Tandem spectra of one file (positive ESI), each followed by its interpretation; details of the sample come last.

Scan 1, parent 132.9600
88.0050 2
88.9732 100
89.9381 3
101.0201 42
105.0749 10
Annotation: Reads as inorganic or metal-containing ion. A better scan would help confirm this. (p = 0.78). tR 11.7 min.

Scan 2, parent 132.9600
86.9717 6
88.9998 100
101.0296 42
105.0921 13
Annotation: Reads as inorganic or metal-containing ion. A better scan would help confirm this. (p = 0.78). tR 11.6 min.

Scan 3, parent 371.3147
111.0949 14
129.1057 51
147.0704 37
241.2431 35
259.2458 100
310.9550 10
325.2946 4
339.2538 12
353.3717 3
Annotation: Ion formula probably C22H43O4+. A better scan would help confirm this. Much of the strong signal is not assigned to this ion. tR 11.6 min.

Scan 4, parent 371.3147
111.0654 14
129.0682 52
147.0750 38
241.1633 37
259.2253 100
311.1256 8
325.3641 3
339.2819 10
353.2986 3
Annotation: Ion formula probably C22H43O4+. A better scan would help confirm this. Much of the strong signal is not assigned to this ion. tR 11.6 min.

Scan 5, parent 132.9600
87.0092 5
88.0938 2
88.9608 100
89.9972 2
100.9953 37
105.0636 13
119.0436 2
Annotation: Reads as inorganic or metal-containing ion. A better scan would help confirm this. (p = 0.78). tR 11.6 min.

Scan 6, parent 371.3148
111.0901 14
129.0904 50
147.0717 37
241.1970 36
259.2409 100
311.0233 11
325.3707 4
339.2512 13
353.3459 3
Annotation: Ion formula probably C22H43O4+. A better scan would help confirm this. (p = 0.76). tR 11.6 min.
Peak formulas, by exact mass: 129.0904 C7H13O2+; 259.2409 C19H31+ (C3H12O4 lost)

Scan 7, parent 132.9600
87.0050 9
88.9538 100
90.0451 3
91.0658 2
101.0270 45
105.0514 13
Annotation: Reads as inorganic or metal-containing ion. A better scan would help confirm this. (p = 0.78). tR 11.6 min.

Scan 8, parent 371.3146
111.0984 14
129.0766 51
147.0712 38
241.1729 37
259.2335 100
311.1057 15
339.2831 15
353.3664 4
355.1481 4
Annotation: Ion formula probably C22H43O4+. A better scan would help confirm this. Much of the strong signal is not assigned to this ion. tR 11.7 min.

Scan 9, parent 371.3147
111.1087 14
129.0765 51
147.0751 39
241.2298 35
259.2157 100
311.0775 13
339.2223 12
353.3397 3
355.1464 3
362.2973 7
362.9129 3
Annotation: Ion formula probably C22H43O4+. A better scan would help confirm this. Much of the strong signal is not assigned to this ion. tR 11.7 min.

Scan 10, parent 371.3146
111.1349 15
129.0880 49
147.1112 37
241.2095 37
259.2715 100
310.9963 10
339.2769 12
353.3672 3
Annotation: Ion formula probably C22H43O4+. A better scan would help confirm this. Much of the strong signal is not assigned to this ion. tR 11.6 min.

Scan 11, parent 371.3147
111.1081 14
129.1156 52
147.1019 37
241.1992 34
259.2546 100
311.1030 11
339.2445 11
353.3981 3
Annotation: Ion formula probably C22H43O4+. A better scan would help confirm this. Much of the strong signal is not assigned to this ion. tR 11.7 min.

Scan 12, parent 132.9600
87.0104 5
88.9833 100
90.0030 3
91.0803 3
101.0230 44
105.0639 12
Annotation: Reads as inorganic or metal-containing ion. A better scan would help confirm this. (p = 0.78). tR 11.6 min.

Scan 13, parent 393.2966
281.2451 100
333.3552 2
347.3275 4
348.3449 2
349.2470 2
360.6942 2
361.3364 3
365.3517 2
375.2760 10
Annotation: Ion formula probably C22H42NaO4+. Another ion of the same compound would help confirm this. (p = 0.75). tR 11.7 min.

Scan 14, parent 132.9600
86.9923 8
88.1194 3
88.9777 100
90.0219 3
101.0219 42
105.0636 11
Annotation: Reads as inorganic or metal-containing ion. A better scan would help confirm this. (p = 0.78). tR 11.7 min.

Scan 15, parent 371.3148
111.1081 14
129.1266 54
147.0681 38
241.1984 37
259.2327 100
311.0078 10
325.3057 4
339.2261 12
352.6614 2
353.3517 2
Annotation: Ion formula probably C22H43O4+. A better scan would help confirm this. Much of the strong signal is not assigned to this ion. tR 11.6 min.

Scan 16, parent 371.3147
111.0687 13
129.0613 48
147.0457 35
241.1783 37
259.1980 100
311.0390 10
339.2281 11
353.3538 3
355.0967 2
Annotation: Ion formula probably C22H43O4+. A better scan would help confirm this. Much of the strong signal is not assigned to this ion. tR 11.7 min.

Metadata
Organism: Homo sapiens
MS platform: LTQ Orbitrap Velos (Thermo Scientific)
Preparation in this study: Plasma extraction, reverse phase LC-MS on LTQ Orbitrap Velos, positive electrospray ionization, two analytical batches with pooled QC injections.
Material: maternal plasma
Dataset: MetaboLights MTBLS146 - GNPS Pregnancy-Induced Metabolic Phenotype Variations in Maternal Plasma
Tags: Homo sapiens
Repository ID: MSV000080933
